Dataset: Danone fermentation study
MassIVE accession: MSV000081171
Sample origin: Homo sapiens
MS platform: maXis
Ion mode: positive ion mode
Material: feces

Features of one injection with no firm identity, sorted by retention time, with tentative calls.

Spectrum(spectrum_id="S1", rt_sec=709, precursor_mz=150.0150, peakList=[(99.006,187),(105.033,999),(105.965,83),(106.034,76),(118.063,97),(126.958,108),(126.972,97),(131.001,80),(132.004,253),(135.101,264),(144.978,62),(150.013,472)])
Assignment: Neutral losses: H2O to 132.004.

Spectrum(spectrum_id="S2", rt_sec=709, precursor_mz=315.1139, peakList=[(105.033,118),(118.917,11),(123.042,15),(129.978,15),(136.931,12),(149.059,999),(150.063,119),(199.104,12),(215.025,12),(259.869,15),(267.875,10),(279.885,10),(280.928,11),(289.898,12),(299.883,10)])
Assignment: Ranked ion formulas (unconfirmed): C19H20ClO2+ (48% of fragment height).

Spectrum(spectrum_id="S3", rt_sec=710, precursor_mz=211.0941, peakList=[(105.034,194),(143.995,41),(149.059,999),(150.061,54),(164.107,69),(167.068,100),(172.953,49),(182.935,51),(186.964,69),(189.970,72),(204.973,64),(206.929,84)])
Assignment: Ion formula probably C9H16NaO4+. A better scan would help confirm this.

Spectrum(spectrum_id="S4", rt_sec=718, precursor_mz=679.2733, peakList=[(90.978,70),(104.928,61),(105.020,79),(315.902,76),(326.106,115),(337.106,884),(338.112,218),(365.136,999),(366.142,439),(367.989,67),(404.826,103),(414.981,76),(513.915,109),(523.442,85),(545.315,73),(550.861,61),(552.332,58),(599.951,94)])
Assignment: Ion formula probably C35H44NaO12+. A better scan would help confirm this. (p = 0.74).
Peak formulas, by exact mass: 90.978: C3NaO2+; 337.106: C20H17O5+; 338.112: C18H19NaO5+•; 365.136: C20H22NaO5+

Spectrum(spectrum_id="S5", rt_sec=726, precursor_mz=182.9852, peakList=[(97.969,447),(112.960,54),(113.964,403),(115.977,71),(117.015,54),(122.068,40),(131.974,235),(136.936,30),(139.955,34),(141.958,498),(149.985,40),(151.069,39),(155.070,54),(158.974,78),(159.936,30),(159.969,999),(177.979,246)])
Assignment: Likely inorganic or metal-containing ion. (p = 0.80)

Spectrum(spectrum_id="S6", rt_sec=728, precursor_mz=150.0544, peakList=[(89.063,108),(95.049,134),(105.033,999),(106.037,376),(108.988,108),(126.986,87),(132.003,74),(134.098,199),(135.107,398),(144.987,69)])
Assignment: Ion formula probably C8H8NO2+. A better scan would help confirm this.

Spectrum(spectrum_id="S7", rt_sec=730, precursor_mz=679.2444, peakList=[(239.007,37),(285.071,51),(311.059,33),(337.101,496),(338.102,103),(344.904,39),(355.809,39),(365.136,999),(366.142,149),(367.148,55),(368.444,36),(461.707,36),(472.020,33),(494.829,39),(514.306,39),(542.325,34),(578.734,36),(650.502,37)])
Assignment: Likely formula C35H34N8O5S ([M+H]+, ion C35H35N8O5S+). A better scan would help confirm this. (p = 0.72).
Possible structures for C35H34N8O5S [M+H]+ (probability): [C-]#[N+]C(=Cc1cc2c(s1)-c1ccc(N(C)CCOC(=O)NCc3ccc(COc4nc(N)nc5nc[nH]c45)cc3)cc1C2(C)C)C(=O)OC: 0.28; COC(=O)C(C#N)=Cc1cc2c(s1)-c1ccc(N(C)CCOC(=O)NCc3ccc(COc4nc(N)nc5nc[nH]c45)cc3)cc1C2(C)C: 0.15; not listed: 0.57

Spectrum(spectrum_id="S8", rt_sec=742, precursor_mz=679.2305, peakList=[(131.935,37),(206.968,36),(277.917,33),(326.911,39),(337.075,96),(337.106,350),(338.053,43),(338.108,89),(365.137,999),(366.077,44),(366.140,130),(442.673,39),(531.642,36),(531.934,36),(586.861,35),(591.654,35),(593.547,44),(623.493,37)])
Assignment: Ranked ion formulas (unconfirmed): C27H43N4O12S2+ (62% of fragment height).

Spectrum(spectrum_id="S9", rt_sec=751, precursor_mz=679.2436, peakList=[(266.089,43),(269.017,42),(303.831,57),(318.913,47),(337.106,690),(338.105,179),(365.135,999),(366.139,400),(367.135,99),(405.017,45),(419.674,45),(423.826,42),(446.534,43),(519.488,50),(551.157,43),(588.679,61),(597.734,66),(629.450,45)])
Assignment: Ion formula probably C35H35N8O5S+. A better scan would help confirm this. (p = 0.73).
Possible structures for C35H34N8O5S [M+H]+ (probability): [C-]#[N+]C(=Cc1cc2c(s1)-c1ccc(N(C)CCOC(=O)NCc3ccc(COc4nc(N)nc5nc[nH]c45)cc3)cc1C2(C)C)C(=O)OC: 0.19; COC(=O)C(C#N)=Cc1cc2c(s1)-c1ccc(N(C)CCOC(=O)NCc3ccc(COc4nc(N)nc5nc[nH]c45)cc3)cc1C2(C)C: 0.08; not listed: 0.73
Peak formulas, by exact mass: 266.089: C10H12N5O4+; 337.106: C20H17O5+; 338.105: C16H20NO5S+; 367.135: C22H23O3S+

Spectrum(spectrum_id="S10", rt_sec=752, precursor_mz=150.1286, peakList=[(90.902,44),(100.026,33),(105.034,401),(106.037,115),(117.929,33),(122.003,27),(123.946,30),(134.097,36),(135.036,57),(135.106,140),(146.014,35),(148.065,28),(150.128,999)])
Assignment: Ion formula probably C10H16N+.

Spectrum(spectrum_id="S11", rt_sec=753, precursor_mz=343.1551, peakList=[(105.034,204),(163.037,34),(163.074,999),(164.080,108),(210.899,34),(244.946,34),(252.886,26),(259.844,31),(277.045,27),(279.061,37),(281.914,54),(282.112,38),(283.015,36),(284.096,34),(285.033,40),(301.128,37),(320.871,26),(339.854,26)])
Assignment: Ion formula probably C20H23O5+. A better scan would help confirm this. Much of the strong signal is not assigned to this ion.

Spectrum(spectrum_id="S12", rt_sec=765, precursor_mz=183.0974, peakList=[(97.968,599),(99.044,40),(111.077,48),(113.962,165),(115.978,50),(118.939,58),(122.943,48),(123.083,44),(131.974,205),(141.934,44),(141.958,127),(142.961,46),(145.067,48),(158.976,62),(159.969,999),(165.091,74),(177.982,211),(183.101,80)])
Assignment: Likely inorganic or metal-containing ion. (p = 0.80)
